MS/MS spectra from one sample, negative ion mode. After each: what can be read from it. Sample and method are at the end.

{"Spectrum": "F1", "SelectedIonMz": 671.3294, "x": [209.119, 207.103, 225.113, 671.329, 109.066, 163.113, 227.129, 653.318, 461.203, 253.093], "I": [100, 60, 36, 26, 19, 17, 15, 15, 12, 10], "ann": ["C12H17O3-", "C12H15O3-", "C12H17O4-", "C33H51O14- precursor", "C7H9O-", "C11H15O-", "C12H19O4-", "C33H49O13- (loss of H2O)", "C21H33O11-", "C9H17O8-"]}
-> C33H51O14-; most likely C33H52O14 as [M-H]-. No structure assigned. Collision energy 27.5.

{"Spectrum": "F2", "SelectedIonMz": 677.4945, "x": [677.497, 83.050, 225.161, 81.035, 451.329, 224.177, 450.345, 207.150, 433.319, 341.293], "I": [100, 20, 14, 8, 7, 3, 2, 2, 1, 1], "ann": ["C36H65N6O6- precursor", "C5H7O-", "C12H21N2O2-", "C5H5O-", "C24H43N4O4-", "C12H22N3O-", "C24H44N5O3-", "C12H19N2O-", "C24H41N4O3-", "C18H37N4O2-"]}
-> Ion formula probably C36H65N6O6-. Collision energy 27.5.

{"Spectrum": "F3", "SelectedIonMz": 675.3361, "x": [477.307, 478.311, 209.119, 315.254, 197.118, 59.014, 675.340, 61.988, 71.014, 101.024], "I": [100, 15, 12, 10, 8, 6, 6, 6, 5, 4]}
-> By mass alone: 59.014 C2H3O2-. No confident formula. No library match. Collision energy 27.5.

{"Spectrum": "F4", "SelectedIonMz": 681.2556, "x": [681.255, 461.073, 299.020, 270.017, 271.025, 298.011, 241.015, 245.009, 242.022, 69.053], "I": [100, 77, 57, 56, 40, 36, 33, 25, 17, 15], "ann": ["C36H41O13- precursor", "C21H17O12-", "", "", "", "", "", "", "", ""]}
-> Ion formula probably C36H41O13-. Collision energy 27.5.

{"Spectrum": "F5", "SelectedIonMz": 671.2718, "x": [59.014, 99.045, 72.993, 529.209, 511.198, 501.214, 209.118, 137.061, 69.075, 493.187], "I": [100, 56, 13, 9, 9, 8, 8, 5, 4, 4], "ann": ["C2H3O2-", "C5H7O2-", "C2HO3-", "C28H33O10-", "C28H31O9-", "C27H33O9-", "C12H17O3-", "C8H9O2-", "", ""]}
-> C35H43O13-; most likely C35H44O13 as [M-H]-. No structure assigned. Collision energy 27.5.

{"Spectrum": "F6", "SelectedIonMz": 683.2568, "x": [329.139, 160.053, 359.150, 175.077, 330.143, 178.064, 177.056, 159.045, 161.060, 150.032], "I": [100, 22, 20, 19, 10, 6, 6, 5, 5, 4], "ann": ["C19H21O5-", "C10H8O2-•", "C20H23O6-", "C11H11O2-", "", "", "C10H9O3-", "C10H7O2-", "C10H9O2-", ""]}
-> [M-H]- of C32H44O16; a weak lead is Clemastanin B, COc1cc(CC2COC(c3ccc(OC4OC(CO)C(O)C(O)C4O)c(OC)c3)C2CO)ccc1OC1OC(CO)C(O)C(O)C1O or something close to it. Likely class: Lignan glycosides. Collision energy 27.5.
Possible structures for C32H44O16 [M-H]- (probability): Clemastanin B, COc1cc(CC2COC(c3ccc(OC4OC(CO)C(O)C(O)C4O)c(OC)c3)C2CO)ccc1OC1OC(CO)C(O)C(O)C1O: 0.66; COc1cc(CC2COCC2C(O)c2ccc(OC3OC(CO)C(O)C(O)C3O)c(OC)c2)ccc1OC1OC(CO)C(O)C(O)C1O: 0.06; something else: 0.28

{"Spectrum": "F7", "SelectedIonMz": 683.2562, "x": [329.140, 160.053, 175.077, 359.150, 330.143, 178.064, 159.045, 177.056, 161.061, 150.032], "I": [100, 23, 20, 19, 10, 7, 6, 6, 5, 5], "ann": ["C19H21O5-", "C10H8O2-•", "C11H11O2-", "C20H23O6-", "", "", "C10H7O2-", "C10H9O3-", "C10H9O2-", ""]}
-> [M-H]- of C32H44O16; a weak lead is Clemastanin B, COc1cc(CC2COC(c3ccc(OC4OC(CO)C(O)C(O)C4O)c(OC)c3)C2CO)ccc1OC1OC(CO)C(O)C(O)C1O or something close to it. Likely class: Lignan glycosides. Collision energy 27.5.
Possible structures for C32H44O16 [M-H]- (probability): Clemastanin B, COc1cc(CC2COC(c3ccc(OC4OC(CO)C(O)C(O)C4O)c(OC)c3)C2CO)ccc1OC1OC(CO)C(O)C(O)C1O: 0.66; COc1cc(CC2COCC2C(O)c2ccc(OC3OC(CO)C(O)C(O)C3O)c(OC)c2)ccc1OC1OC(CO)C(O)C(O)C1O: 0.06; something else: 0.28

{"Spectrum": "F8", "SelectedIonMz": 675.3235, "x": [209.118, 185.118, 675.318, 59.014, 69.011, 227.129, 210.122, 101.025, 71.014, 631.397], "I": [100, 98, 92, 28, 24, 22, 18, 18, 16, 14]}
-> By mass alone: 101.025 C4H5O3-, 71.014 C3H3O2-, 59.014 C2H3O2-. No confident formula. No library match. Collision energy 27.5.

{"Spectrum": "F9", "SelectedIonMz": 683.2926, "x": [59.014, 581.261, 623.270, 582.263, 553.265, 75.009, 72.993, 61.988], "I": [100, 44, 12, 7, 7, 6, 4, 3], "ann": ["C2H3O2-", "C29H41O12-", "", "", "C28H41O11-", "C2H3O3-", "", ""]}
-> Ion formula probably C33H47O15-. Collision energy 27.5.

{"Spectrum": "F10", "SelectedIonMz": 673.3809, "x": [673.380, 125.025, 136.053, 511.326, 165.092, 289.072, 209.118, 465.323, 137.024, 161.025], "I": [100, 37, 36, 25, 24, 19, 15, 13, 12, 11], "ann": ["C34H57O13- precursor", "C6H5O3-", "C8H8O2-•", "", "C10H13O2-", "C15H13O6-", "C12H17O3-", "C27H45O6-", "C7H5O3-", "C9H5O3-"]}
-> Ion formula probably C34H57O13-. Collision energy 27.5.

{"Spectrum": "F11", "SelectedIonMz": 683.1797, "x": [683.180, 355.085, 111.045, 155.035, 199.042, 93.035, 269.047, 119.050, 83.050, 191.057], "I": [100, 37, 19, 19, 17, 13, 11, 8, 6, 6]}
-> By mass alone: 155.035 C7H7O4-, 111.045 C6H7O2-, 93.035 C6H5O-, 83.050 C5H7O-. Possible markers: 93.035 (phenolate). No confident formula. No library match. Collision energy 27.5.

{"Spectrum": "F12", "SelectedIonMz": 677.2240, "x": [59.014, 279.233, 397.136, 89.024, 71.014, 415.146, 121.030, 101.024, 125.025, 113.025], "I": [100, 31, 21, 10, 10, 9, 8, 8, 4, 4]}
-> Candidate ion formulas, none certain: C36H37O13-, score 0.79; C24H41N2O20-, score 0.11. If right, neutral C36H38O13, [M-H]-. If C36H37O13-: peaks explained: 397.136 C15H25O12-, 125.025 C6H5O3-, 121.030 C7H5O2-, 113.025 C5H5O3-, 101.024 C4H5O3-, 89.024 C3H5O3-, 71.014 C3H3O2-, 59.014 C2H3O2-. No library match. Collision energy 27.5.

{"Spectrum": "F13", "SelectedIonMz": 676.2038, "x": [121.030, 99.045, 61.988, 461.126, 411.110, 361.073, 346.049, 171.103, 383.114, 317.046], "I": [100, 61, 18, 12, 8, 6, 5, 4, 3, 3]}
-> Candidate ion formulas, none certain: C35H34NO13-, score 0.70. If C35H34NO13-: fragment formulas: 461.126 C26H21O8-, 411.110 C22H19O8-, 361.073 C21H13O6-, 171.103 C9H15O3-, 121.030 C7H5O2-, 99.045 C5H7O2-. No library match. Collision energy 27.5.

{"Spectrum": "F14", "SelectedIonMz": 683.1468, "x": [88.988, 60.993, 593.151, 284.032, 255.030], "I": [100, 15, 10, 6, 5], "ann": ["C2HO4-", "CHO3-", "C27H29O15- (loss of C2H2O4)", "", ""]}
-> Ion formula probably C29H31O19-. Collision energy 27.5.

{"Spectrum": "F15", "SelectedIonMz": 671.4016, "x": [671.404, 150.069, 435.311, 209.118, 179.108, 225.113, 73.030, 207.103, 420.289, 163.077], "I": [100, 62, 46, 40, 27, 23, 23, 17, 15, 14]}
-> Candidate ion formulas, none certain: C35H59O12-, score 0.85. If C35H59O12-: assigned ions: 435.311 C26H43O5-, 225.113 C12H17O4-, 209.118 C12H17O3-, 207.103 C12H15O3-, 179.108 C11H15O2-, 163.077 C10H11O2-, 73.030 C3H5O2-. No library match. Collision energy 27.5.

{"Spectrum": "F16", "SelectedIonMz": 679.2098, "x": [125.025, 579.193, 57.035, 313.093, 191.056, 580.197, 149.025, 83.014, 126.028], "I": [100, 50, 16, 8, 8, 7, 6, 4, 3], "ann": ["C6H5O3-", "C24H35O16-", "C3H5O-", "C14H17O8-", "C7H11O6-", "", "C8H5O3-", "C4H3O2-", ""]}
-> Ion formula probably C28H39O19-. Collision energy 27.5.

{"Spectrum": "F17", "SelectedIonMz": 683.3573, "x": [485.327, 683.357, 486.332, 197.022, 423.324], "I": [100, 29, 14, 7, 3], "ann": ["", "C36H56ClO10- precursor", "", "C6H10ClO5-", ""]}
-> C36H56ClO10-; most likely C36H56O10 as [M+Cl]-. No structure assigned. Likely class: Prenol lipids. Collision energy 27.5.

{"Spectrum": "F18", "SelectedIonMz": 675.1027, "x": [96.960, 191.056, 125.025, 79.957, 463.035], "I": [100, 5, 4, 4, 3], "ann": ["HO4S-", "C7H11O6-", "C6H5O3-", "", ""]}
-> C30H27O16S-; most likely C30H28O16S as [M-H]-. No structure assigned. Collision energy 27.5.

{"Spectrum": "F19", "SelectedIonMz": 674.3912, "x": [469.332, 99.045, 61.988, 470.338, 71.014, 467.314, 89.025, 141.056, 59.014, 113.025], "I": [100, 48, 31, 23, 10, 10, 9, 9, 8, 8], "ann": ["C30H45O4-", "C5H7O2-", "", "", "C3H3O2-", "", "C3H5O3-", "C7H9O3-", "C2H3O2-", "C5H5O3-"]}
-> Ion formula probably C37H56NO10-. Collision energy 27.5.

{"Spectrum": "F20", "SelectedIonMz": 673.1930, "x": [125.025, 407.077, 289.072, 137.025, 610.148, 383.114, 425.089, 300.028, 301.031, 109.030], "I": [100, 52, 45, 26, 21, 18, 18, 15, 14, 14], "ann": ["C6H5O3-", "C22H15O8-", "C15H13O6-", "C7H5O3-", "C34H26O11-•", "C21H19O7-", "C22H17O9-", "C15H8O7-•", "", "C6H5O2-"]}
-> C36H33O13-; most likely C36H34O13 as [M-H]-. No structure assigned. Collision energy 27.5.

{"Spectrum": "F21", "SelectedIonMz": 673.3443, "x": [209.118, 227.129, 68.996, 112.986, 210.122, 253.093, 59.014, 83.050, 163.113, 171.103], "I": [100, 14, 8, 8, 6, 6, 5, 5, 3, 3], "ann": ["C12H17O3-", "C12H19O4-", "", "", "", "C9H17O8-", "C2H3O2-", "C5H7O-", "", ""]}
-> Likely the lipid MGDG 24:4;O4 (C33H54O14, [M-H]-). Collision energy 27.5.

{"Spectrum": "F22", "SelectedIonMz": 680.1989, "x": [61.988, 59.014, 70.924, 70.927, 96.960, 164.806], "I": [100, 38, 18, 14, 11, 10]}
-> By mass alone: 59.014 C2H3O2-. Candidate ion formulas, none certain: C34H34NO14-, score 0.33. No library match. Collision energy 27.5.

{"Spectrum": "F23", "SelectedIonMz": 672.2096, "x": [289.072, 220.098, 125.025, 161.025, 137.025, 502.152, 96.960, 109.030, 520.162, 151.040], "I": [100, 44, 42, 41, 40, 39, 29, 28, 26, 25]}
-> Candidate ion formulas, none certain: C36H34NO12-, score 0.70. If right, neutral C36H35NO12, [M-H]-. If C36H34NO12-: fragment formulas: 520.162 C28H26NO9-, 502.152 C28H24NO8-, 289.072 C15H13O6-, 220.098 C12H14NO3-, 161.025 C9H5O3-, 151.040 C8H7O3-, 137.025 C7H5O3-, 125.025 C6H5O3-, 109.030 C6H5O2-. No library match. Collision energy 27.5.

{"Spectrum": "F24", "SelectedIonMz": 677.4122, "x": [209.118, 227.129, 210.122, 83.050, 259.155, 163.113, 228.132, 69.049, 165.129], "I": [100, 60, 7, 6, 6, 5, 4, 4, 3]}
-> By mass alone: 163.113 C11H15O-, 83.050 C5H7O-. No confident formula. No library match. Collision energy 27.5.

{"Spectrum": "F25", "SelectedIonMz": 672.2669, "x": [99.045, 529.209, 467.208, 309.113, 471.163, 61.988, 511.199, 319.227, 100.049, 198.922], "I": [100, 23, 20, 10, 9, 9, 8, 7, 6, 6], "ann": ["C5H7O2-", "C28H33O10-", "C27H31O7-", "C19H17O4-", "", "", "C28H31O9-", "", "", ""]}
-> Ion formula probably C34H42NO13-. Collision energy 27.5.

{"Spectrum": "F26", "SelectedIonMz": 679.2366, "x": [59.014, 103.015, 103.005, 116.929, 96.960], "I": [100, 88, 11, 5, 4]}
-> By mass alone: 59.014 C2H3O2-. Candidate ion formulas, none certain: C32H43N2O10S2-, score 0.15. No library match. Collision energy 27.5.

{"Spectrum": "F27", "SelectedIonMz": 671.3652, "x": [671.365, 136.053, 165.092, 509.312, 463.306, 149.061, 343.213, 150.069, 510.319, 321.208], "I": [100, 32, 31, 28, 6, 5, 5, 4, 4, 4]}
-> Losses from the precursor: C6H10O5 to 509.312. Candidate ion formulas, none certain: C34H55O13-, score 0.89. If C34H55O13-: fragment formulas: 509.312 C28H45O8-, 463.306 C27H43O6-, 343.213 C18H31O6-, 321.208 C19H29O4-, 165.092 C10H13O2-, 149.061 C9H9O2-. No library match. Collision energy 27.5.

{"Spectrum": "F28", "SelectedIonMz": 683.3863, "x": [683.386, 521.330, 59.014, 71.014, 359.280, 101.024, 69.101, 341.270, 89.024, 520.321], "I": [100, 23, 15, 13, 9, 6, 6, 6, 6, 5], "ann": ["C32H59O15- precursor", "", "C2H3O2-", "C3H3O2-", "C20H39O5-", "C4H5O3-", "", "C20H37O4-", "C3H5O3-", ""]}
-> C32H59O15-; most likely C32H60O15 as [M-H]-. No structure assigned. Collision energy 27.5.

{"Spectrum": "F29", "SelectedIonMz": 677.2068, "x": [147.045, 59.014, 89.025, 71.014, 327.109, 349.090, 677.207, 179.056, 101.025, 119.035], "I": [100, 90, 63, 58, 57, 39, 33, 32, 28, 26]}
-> Candidate ion formulas, none certain: C25H42O19P-, score 0.67. If C25H42O19P-: peaks explained: 349.090 C10H22O11P-, 327.109 C15H19O8-, 179.056 C6H11O6-, 147.045 C9H7O2-, 119.035 C4H7O4-, 101.025 C4H5O3-, 89.025 C3H5O3-, 71.014 C3H3O2-, 59.014 C2H3O2-. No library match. Collision energy 27.5.

{"Spectrum": "F30", "SelectedIonMz": 677.3029, "x": [147.045, 59.014, 89.025, 327.109, 71.014, 179.056, 101.025, 119.035, 113.025, 349.089], "I": [100, 86, 66, 60, 55, 30, 26, 26, 25, 16], "ann": ["C9H7O2-", "C2H3O2-", "C3H5O3-", "C15H19O8-", "C3H3O2-", "C6H11O6-", "C4H5O3-", "C4H7O4-", "C5H5O3-", ""]}
-> C31H49O16-; most likely C31H50O16 as [M-H]-. No structure assigned. Collision energy 27.5.

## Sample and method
Study organism: Schisandra chinensis
Acquired on: Q Exactive
Title: Reference metabolome of Schisandra chinensis, several tissues, redundant spectra removed
